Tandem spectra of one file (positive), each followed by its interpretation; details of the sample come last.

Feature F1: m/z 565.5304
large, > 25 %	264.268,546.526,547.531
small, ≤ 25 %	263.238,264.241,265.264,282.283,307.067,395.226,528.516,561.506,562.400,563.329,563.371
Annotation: Likely the lipid Cer 35:3;O2 (C35H65NO3, [M+NH4]+). Much of the strong signal is not assigned to this ion. Elutes at 595 s.

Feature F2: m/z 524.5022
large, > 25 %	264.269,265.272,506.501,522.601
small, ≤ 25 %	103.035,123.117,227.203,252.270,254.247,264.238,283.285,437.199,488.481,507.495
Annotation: Ion formula C33H66NO3+; adduct and structure open. A better scan would help confirm this. Elutes at 572 s.

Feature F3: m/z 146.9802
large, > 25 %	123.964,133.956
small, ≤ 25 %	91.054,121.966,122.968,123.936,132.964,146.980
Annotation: Best ion formula, uncertain: C5H2N2NaS+. The selected precursor is its M+2 isotope peak. Elutes at 617 s.

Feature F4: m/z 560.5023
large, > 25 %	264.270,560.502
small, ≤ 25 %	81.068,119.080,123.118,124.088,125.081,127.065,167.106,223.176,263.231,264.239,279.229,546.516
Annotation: Ion formula C36H66NO3+; adduct and structure open. A better scan would help confirm this. Elutes at 595 s.

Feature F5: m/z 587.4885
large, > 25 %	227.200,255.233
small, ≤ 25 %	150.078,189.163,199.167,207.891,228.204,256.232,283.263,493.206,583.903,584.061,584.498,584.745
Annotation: Best ion formula, uncertain: C34H67O7+. A better scan would help confirm this. Elutes at 578 s.

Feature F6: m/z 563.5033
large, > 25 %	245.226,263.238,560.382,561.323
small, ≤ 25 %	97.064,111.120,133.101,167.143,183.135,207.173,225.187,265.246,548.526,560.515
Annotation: Best ion formula, uncertain: C36H67O4+. Elutes at 616 s.

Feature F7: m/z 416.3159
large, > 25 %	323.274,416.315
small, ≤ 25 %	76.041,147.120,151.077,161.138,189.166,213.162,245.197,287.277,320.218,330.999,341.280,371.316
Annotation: Ion formula C26H42NO3+; adduct and structure open. Elutes at 623 s.

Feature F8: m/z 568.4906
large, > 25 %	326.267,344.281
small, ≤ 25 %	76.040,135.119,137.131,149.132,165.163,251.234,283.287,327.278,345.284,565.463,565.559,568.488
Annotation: Fragments with one fitting formula: 165.163 C12H21+, 149.132 C11H17+. No confident formula. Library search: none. Elutes at 587 s.

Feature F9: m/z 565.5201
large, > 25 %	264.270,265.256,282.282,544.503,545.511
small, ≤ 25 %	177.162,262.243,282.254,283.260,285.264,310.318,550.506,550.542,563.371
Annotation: Ion formula C36H69O4+; adduct and structure open. A better scan would help confirm this. Much of the strong signal is not assigned to this ion. Elutes at 573 s.

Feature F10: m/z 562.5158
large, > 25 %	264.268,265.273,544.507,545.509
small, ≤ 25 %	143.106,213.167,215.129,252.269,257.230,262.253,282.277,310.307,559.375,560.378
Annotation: Fragments with one fitting formula: 143.106 C8H15O2+. No confident formula. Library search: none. Elutes at 571 s.

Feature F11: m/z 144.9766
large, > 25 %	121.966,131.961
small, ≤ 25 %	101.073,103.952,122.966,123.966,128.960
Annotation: Reads as inorganic or metal-containing ion. A better scan would help confirm this. Elutes at 624 s.

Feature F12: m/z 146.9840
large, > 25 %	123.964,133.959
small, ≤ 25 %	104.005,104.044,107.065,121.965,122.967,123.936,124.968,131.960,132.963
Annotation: Reads as inorganic or metal-containing ion. Elutes at 616 s.

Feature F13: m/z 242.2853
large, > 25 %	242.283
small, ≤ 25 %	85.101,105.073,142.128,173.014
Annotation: Ion formula C16H36N+; adduct and structure open. A better scan would help confirm this. Elutes at 604 s.

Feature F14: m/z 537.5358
large, > 25 %	282.280 [C18H36NO+],537.535 [precursor]
small, ≤ 25 %	102.981,172.148,281.294 [C18H37N2+],282.083,283.284,284.281,299.303,300.305,310.301,519.527
Annotation: C34H69N2O2+; most likely C34H68N2O2 as [M+H]+. No structure assigned. A better scan would help confirm this. Elutes at 630 s.
Chance of each structure for C34H68N2O2 [M+H]+: N-[2-(hexadecanoylamino)ethyl]hexadecanamide, CCCCCCCCCCCCCCCC(=O)NCCNC(=O)CCCCCCCCCCCCCCC, p=45%; other, p=55%

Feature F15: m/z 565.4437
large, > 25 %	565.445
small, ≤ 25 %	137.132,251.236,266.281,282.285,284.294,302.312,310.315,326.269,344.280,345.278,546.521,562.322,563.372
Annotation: Best ion formula, uncertain: C32H62NaO6+. This ion alone may not settle the call. Elutes at 583 s.

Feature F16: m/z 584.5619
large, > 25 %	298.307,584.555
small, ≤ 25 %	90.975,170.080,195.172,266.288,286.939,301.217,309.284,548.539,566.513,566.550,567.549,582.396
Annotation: Losses from the precursor: H2O to 566.550, 2 H2O to 548.539. No confident formula. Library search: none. Elutes at 600 s.

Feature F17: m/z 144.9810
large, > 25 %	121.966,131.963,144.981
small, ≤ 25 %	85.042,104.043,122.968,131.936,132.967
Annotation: Reads as inorganic or metal-containing ion. Elutes at 605 s.

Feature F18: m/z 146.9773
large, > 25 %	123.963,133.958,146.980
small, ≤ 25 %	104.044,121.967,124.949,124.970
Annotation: Reads as inorganic or metal-containing ion. Elutes at 626 s.

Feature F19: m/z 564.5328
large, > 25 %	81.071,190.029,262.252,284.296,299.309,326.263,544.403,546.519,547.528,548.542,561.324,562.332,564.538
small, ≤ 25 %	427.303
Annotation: No confident formula. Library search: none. Elutes at 581 s.

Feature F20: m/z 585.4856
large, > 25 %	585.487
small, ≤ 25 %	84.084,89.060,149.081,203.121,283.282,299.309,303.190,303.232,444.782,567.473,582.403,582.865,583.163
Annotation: Best ion formula, uncertain: C38H65O4+. A better scan would help confirm this. Elutes at 617 s.

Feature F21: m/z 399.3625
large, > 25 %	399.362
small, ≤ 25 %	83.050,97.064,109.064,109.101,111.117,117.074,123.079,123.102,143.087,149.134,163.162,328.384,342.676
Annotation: Ion formula C28H47O+; adduct and structure open. Elutes at 578 s.

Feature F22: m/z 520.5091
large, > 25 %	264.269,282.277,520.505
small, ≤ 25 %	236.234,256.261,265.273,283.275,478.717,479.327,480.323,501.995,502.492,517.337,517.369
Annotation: Ion formula C34H66NO2+; adduct and structure open. Elutes at 595 s.

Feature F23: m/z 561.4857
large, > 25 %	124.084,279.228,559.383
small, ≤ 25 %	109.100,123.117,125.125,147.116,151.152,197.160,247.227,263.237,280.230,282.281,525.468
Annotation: Ion formula C36H65O4+; adduct and structure open. A better scan would help confirm this. Elutes at 592 s.

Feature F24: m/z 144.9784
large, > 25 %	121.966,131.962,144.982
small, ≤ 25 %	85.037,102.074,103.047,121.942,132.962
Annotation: Reads as inorganic or metal-containing ion. Elutes at 609 s.

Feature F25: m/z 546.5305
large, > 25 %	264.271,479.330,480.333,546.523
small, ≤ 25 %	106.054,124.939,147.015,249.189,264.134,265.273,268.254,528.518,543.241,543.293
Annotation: Losses from the precursor: H2O to 528.518. No confident formula. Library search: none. Elutes at 601 s.

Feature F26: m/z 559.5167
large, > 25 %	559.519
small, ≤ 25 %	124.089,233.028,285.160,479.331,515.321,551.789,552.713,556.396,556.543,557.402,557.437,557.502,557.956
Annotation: Best ion formula, uncertain: C34H68N2NaO2+. This ion alone may not settle the call. Elutes at 628 s.

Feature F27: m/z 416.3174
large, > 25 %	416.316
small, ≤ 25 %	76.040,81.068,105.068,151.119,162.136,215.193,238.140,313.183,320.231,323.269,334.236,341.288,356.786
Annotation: Ion formula C26H42NO3+; adduct and structure open. A better scan would help confirm this. Elutes at 588 s.

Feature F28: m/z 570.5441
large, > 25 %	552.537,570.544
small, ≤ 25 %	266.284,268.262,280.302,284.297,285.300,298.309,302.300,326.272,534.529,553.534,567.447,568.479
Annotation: Ion formula C35H72NO4+; adduct and structure open. A better scan would help confirm this. Elutes at 581 s.

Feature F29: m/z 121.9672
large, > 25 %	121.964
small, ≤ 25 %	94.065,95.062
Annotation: Reads as inorganic or metal-containing ion. A better scan would help confirm this. Elutes at 624 s.

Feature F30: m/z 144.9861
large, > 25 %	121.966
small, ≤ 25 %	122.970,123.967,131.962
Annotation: Best ion formula, uncertain: C5H2N2NaS+. Much of the strong signal is not assigned to this ion. Elutes at 619 s.

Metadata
Source: Homo sapiens
Instrument: maXis impact HD
Study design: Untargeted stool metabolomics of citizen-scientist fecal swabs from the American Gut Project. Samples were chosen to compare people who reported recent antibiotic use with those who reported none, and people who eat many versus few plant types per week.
Material: stool (fecal swab)
Extract: 90% ethanol-water
Method: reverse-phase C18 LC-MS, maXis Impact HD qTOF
Project: American Gut Phase 1 - Metabolomics
MassIVE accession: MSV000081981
